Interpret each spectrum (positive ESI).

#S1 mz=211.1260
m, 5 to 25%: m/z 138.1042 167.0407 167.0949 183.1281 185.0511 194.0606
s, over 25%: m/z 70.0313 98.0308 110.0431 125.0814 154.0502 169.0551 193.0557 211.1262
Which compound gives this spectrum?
No confident match or formula. Retention 4.0 min.

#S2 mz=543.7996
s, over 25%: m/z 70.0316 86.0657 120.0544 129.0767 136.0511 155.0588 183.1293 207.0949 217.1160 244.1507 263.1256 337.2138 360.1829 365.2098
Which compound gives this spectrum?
No confident match or formula. Retention 3.0 min.

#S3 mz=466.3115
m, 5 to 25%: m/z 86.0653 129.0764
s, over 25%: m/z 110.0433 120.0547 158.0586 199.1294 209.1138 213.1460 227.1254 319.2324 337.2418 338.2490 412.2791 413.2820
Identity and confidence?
Mass differences fit 3 H2O to 412.2791. Retention 3.9 min.

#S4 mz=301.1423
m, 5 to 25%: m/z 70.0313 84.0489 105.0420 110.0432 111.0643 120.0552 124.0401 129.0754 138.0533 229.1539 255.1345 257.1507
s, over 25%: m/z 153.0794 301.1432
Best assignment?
Mass differences fit CO2 to 257.1507. Fragments with one fitting formula: 124.0401 C6H6NO2+. Retention 3.9 min.

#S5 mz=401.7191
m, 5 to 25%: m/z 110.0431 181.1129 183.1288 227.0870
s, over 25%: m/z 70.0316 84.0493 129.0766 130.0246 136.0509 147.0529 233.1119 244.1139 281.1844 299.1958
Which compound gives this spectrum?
No confident match or formula. Retention 2.3 min.

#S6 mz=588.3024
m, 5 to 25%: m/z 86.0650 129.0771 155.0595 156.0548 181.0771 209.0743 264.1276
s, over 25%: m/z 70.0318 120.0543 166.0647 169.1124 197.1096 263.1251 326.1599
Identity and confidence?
Fragments with one fitting formula: 156.0548 C9H6N3+. Retention 2.9 min.

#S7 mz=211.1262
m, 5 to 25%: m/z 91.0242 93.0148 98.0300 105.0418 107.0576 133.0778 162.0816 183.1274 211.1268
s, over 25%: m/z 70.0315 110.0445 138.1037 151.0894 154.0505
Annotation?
Mass differences fit C6H6 to 133.0778. Retention 3.5 min.

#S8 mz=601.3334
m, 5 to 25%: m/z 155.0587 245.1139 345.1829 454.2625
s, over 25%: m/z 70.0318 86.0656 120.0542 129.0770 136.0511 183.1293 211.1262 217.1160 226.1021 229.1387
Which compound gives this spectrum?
Not annotated. Retention 3.2 min.

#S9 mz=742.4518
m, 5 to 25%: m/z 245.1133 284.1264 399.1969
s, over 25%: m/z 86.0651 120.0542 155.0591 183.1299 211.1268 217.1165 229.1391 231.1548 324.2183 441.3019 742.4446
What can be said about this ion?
Best ion formula, uncertain: C38H60N7O8+. The call may need more than this one scan. Retention 3.6 min.
Assigned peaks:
m/z 284.1264 C13H14N7O+
m/z 742.4446 C38H60N7O8+ (precursor)
Possible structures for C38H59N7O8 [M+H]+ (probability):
0.11 CCC(C)C(NC(=O)C(NC(=O)C1CCCN1C(=O)C(Cc1ccccc1)NC(=O)C1CCCN1C(=O)CN)C(C)CC)C(=O)NC(C(=O)O)C(C)C
0.06 CCC(C)C(NC(=O)C1CCCN1C(=O)C(Cc1ccccc1)NC(=O)C1CCCN1C(=O)CN)C(=O)NC(CC(C)C)C(=O)NC(C(=O)O)C(C)C
0.83 not listed

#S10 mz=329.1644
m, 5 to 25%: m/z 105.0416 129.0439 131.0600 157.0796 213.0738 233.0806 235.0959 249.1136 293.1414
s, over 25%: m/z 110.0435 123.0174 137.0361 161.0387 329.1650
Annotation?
Likely calcium adduct ion: CaC16H28NO2Na+. Retention 3.6 min.

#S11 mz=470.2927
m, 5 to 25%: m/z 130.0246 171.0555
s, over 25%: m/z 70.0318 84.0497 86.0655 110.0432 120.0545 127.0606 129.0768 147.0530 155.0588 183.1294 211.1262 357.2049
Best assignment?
Not annotated. Retention 2.4 min.

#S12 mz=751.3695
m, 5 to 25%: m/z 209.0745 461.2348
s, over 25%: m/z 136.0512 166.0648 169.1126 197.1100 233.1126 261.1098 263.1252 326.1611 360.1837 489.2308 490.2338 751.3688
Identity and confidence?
Best ion formula, uncertain: C38H51N6O10+. The call may need more than this one scan. Retention 3.1 min.
Assigned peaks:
m/z 136.0512 C6H6N3O+
m/z 166.0648 C12H8N+
m/z 233.1126 C9H17N2O5+
m/z 261.1098 C11H13N6O2+
m/z 263.1252 C11H15N6O2+
m/z 461.2348 C18H33N6O8+
m/z 489.2308 C19H33N6O9+
m/z 751.3688 C38H51N6O10+ (precursor)
Possible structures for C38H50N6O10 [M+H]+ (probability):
0.49 CC(C)C(NC(=O)C1CCCN1C(=O)C(N)Cc1ccc(O)cc1)C(=O)NC(CCC(=O)O)C(=O)N1CCCC1C(=O)NC(Cc1ccccc1)C(=O)O
0.51 not listed

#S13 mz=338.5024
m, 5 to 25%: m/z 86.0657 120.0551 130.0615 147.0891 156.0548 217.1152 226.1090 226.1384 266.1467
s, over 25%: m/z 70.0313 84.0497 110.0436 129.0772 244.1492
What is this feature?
Not annotated. Retention 3.3 min.

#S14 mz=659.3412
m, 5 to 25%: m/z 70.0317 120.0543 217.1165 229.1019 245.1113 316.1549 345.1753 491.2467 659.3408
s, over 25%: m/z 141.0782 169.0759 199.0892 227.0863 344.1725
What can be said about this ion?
Best ion formula, uncertain: C32H47N6O9+. The call may need more than this one scan. Retention 3.0 min.
Assigned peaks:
m/z 169.0759 C11H9N2+
m/z 344.1725 C17H22N5O3+
m/z 491.2467 C19H35N6O9+ (loss of C13H12)
m/z 659.3408 C32H47N6O9+ (precursor)
Possible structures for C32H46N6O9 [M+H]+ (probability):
0.15 CC(N)C(=O)N1CCCC1C(=O)NC(Cc1ccccc1)C(=O)N1CCCC1C(=O)NC(CCC(=O)O)C(=O)NC(C(=O)O)C(C)C (in silico)
0.85 not listed

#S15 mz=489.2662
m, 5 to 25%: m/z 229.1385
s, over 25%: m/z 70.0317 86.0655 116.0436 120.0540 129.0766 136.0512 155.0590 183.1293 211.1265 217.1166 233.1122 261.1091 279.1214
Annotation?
Unknown. Retention 2.8 min.

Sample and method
Organism or sample type: Paenibacillus
Mass spectrometer: impact HD
Time: 48 h
Material: bacterial culture extract
Medium: Nutrient Broth
Treatment: coffee extract
Study: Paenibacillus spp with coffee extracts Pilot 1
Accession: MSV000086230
